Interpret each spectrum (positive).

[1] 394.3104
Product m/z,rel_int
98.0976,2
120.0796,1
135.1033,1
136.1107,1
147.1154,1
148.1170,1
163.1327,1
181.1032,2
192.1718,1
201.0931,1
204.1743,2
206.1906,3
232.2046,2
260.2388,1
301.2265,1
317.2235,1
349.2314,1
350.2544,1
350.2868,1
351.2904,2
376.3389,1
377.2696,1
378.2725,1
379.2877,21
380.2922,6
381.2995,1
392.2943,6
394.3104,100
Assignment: By mass alone: 98.0976 C6H12N+. Formula candidates: C20H45NO4P+ (70% of fragment height). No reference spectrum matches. tR 3.0 min.

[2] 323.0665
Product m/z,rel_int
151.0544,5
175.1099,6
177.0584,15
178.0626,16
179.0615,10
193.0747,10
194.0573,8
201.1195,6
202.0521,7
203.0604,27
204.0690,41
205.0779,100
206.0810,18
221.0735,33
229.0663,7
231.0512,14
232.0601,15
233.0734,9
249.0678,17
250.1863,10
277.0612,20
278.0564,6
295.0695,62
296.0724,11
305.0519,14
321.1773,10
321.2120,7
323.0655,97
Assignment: C17H11N2O5+; most likely C17H10N2O5 as [M+H]+. No structure assigned. A better scan would help confirm this. Confidence 0.75. tR 3.0 min.
Annotated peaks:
151.0544 C12H7+
177.0584 C13H7N+•
179.0615 C12H7N2+
204.0690 C14H8N2+•
205.0779 C14H9N2+
249.0678 C15H9N2O2+ loss of C2H2O3
277.0612 C16H9N2O3+ loss of CH2O2
323.0655 precursor

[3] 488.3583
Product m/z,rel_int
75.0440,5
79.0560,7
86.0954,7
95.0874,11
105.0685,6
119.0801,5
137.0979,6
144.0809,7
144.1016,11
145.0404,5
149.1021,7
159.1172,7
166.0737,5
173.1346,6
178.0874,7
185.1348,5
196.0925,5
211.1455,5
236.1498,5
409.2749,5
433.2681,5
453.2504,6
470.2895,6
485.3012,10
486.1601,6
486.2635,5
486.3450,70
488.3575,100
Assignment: By mass alone: 159.1172 C12H15+, 144.0809 C10H10N+, 75.0440 C3H7O2+. Formula: undetermined. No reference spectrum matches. tR 3.2 min.

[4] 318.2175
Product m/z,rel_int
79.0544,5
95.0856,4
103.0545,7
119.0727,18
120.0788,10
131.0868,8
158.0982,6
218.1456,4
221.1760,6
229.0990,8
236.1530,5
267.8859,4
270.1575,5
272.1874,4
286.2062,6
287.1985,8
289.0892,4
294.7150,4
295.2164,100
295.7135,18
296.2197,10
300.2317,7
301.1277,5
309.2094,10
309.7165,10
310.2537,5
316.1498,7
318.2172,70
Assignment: By mass alone: 131.0868 C10H11+, 103.0545 C8H7+. Formula: undetermined. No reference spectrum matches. tR 3.0 min.

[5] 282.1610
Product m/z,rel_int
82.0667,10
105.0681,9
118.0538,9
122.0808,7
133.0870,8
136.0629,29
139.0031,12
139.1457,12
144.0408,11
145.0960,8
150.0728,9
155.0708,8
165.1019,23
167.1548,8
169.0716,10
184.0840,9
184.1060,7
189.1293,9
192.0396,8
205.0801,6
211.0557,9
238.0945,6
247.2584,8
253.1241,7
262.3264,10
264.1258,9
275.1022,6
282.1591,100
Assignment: C17H20N3O+; most likely C17H19N3O as [M+H]+. No structure assigned. tR 3.3 min.

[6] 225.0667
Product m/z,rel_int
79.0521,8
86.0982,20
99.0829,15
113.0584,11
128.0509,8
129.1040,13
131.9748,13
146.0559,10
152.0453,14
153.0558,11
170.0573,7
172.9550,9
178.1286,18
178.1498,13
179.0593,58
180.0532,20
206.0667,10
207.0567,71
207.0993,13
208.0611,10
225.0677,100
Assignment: Tentatively phenazine-1-carboxylic acid, O=C(O)c1cccc2nc3ccccc3nc12 (C13H8N2O2, [M+H]+). tR 3.0 min.

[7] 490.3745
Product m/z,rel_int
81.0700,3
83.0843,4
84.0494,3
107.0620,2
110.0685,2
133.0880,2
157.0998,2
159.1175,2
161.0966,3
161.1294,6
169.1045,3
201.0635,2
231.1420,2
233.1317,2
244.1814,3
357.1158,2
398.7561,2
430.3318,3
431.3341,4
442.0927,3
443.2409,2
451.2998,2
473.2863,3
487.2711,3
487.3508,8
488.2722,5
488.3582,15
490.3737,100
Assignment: By mass alone: 159.1175 C12H15+, 81.0700 C6H9+. Formula: undetermined. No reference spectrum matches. tR 3.2 min.

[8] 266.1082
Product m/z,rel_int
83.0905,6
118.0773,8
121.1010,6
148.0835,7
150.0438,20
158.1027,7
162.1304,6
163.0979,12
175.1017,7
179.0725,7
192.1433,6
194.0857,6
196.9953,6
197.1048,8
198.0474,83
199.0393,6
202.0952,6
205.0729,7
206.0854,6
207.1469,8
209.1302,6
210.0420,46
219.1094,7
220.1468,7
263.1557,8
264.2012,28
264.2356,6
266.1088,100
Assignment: Formula: undetermined. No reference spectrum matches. tR 3.1 min.

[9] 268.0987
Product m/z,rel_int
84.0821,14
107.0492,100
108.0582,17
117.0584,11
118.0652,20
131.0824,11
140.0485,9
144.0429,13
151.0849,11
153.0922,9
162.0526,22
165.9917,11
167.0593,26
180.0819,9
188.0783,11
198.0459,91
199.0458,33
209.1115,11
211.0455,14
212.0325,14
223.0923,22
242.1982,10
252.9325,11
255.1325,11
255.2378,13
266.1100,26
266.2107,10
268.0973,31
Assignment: By mass alone: 118.0652 C8H8N+. Formula: undetermined. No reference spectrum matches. tR 3.1 min.

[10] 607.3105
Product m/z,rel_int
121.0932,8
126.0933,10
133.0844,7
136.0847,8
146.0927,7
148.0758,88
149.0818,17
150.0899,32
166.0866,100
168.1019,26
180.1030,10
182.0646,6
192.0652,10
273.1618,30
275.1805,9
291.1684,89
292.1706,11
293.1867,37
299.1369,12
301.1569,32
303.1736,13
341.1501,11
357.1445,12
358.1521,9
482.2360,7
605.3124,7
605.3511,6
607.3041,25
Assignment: Best ion formula, uncertain: C33H43N4O7+. Confidence 0.88. tR 3.0 min.
Annotated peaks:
146.0927 C5H12N3O2+
148.0758 C9H10NO+
166.0866 C9H12NO2+
168.1019 C9H14NO2+
180.1030 C10H14NO2+
192.0652 C10H10NO3+
273.1618 C16H21N2O2+
275.1805 C21H23+
291.1684 C11H23N4O5+
293.1867 C16H25N2O3+
299.1369 C12H19N4O5+
301.1569 C17H21N2O3+
341.1501 C19H21N2O4+
357.1445 C19H21N2O5+
482.2360 C31H32NO4+

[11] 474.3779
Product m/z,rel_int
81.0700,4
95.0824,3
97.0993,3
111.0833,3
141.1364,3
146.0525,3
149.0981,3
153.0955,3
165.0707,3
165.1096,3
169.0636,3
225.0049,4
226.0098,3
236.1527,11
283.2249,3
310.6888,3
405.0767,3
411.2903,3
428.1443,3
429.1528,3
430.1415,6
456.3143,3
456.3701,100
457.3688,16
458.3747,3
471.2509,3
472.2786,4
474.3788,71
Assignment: Formula candidates: C26H52NO6+ (28% of fragment height); C30H52NOS+ (28% of fragment height). The first would be C26H51NO6 as [M+H]+. Assuming C26H52NO6+: fragment formulas: 456.3701 C26H50NO5+, 81.0700 C6H9+. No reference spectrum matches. tR 3.3 min.

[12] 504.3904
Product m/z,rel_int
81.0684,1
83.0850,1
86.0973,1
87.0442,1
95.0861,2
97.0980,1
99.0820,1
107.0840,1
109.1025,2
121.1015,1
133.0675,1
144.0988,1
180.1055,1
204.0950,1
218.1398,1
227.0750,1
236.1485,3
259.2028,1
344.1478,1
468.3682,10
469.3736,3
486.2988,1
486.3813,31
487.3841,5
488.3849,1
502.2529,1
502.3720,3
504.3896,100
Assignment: Best ion formula, uncertain: C27H54NO7+. Confidence 0.65. tR 3.1 min.
Annotated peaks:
95.0861 C7H11+
109.1025 C8H13+
236.1485 C10H22NO5+
468.3682 C27H50NO5+ loss of 2 H2O
486.3813 C27H52NO6+ loss of H2O
504.3896 precursor

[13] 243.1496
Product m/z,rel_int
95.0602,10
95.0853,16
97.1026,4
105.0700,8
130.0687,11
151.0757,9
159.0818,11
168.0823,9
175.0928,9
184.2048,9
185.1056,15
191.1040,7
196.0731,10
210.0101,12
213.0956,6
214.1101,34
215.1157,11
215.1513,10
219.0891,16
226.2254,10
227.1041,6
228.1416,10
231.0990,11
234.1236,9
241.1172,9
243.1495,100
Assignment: C15H19N2O+; most likely C15H18N2O as [M+H]+. No structure assigned. tR 3.2 min.

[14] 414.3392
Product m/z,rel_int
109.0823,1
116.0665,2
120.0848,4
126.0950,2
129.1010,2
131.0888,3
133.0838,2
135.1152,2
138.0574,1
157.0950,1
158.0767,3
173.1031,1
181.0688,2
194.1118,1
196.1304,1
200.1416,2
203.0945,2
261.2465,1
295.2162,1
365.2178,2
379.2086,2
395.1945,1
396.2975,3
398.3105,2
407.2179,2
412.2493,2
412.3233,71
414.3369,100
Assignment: Formula candidates: C27H44NO2+ (28% of fragment height). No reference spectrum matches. tR 3.0 min.

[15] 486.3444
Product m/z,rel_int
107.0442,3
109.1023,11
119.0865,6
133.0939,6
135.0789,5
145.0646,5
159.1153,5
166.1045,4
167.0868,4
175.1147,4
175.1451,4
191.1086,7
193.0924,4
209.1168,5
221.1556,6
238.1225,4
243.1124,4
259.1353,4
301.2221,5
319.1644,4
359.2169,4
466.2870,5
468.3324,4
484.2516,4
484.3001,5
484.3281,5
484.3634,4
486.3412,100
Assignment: Best ion formula, uncertain: C26H48NO7+. tR 3.3 min.

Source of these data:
Sample origin: Homo sapiens
Mass spectrometer: maXis
Extract: 90% ethanol
Material: feces (swab extract)
Study: AMG 500 09202016
Accession: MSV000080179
